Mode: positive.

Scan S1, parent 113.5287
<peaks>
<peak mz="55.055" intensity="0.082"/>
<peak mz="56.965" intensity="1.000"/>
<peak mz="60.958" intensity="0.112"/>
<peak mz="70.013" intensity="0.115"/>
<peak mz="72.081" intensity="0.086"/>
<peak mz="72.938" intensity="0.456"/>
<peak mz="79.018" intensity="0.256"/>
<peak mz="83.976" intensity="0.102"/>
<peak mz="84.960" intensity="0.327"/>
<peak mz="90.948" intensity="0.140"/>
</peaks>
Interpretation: Formula: undetermined. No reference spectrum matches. RT = 2.8 min

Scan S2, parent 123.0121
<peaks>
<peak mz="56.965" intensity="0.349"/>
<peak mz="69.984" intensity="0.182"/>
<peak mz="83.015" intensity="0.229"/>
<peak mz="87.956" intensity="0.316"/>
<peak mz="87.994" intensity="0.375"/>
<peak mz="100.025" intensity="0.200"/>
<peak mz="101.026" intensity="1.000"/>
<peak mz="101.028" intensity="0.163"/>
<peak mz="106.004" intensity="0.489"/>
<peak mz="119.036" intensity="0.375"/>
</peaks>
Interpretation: Formula: undetermined. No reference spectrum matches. RT = 2.7 min

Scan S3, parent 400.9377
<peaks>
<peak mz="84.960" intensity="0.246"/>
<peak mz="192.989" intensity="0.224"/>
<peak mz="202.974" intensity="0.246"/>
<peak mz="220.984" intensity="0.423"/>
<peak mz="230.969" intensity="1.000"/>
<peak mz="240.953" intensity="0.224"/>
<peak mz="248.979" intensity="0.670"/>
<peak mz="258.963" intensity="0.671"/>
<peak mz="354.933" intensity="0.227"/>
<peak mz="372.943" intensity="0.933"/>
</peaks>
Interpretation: Reads as inorganic or metal-containing ion. Confidence 0.80. RT = 2.8 min

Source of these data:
Organism or sample type: Arabidopsis thaliana
MS platform: Q Exactive
Sample metadata: genotype: sulfotransferase 2a mutant; extract: methanol-water (1:1); setting: ambient light; material: leaves; method: C18 reverse phase, positive ESI, Q Exactive; treatment: wounding; time: 1 h after wounding
Title: Athaliana WT mutant 0-6h positive mode
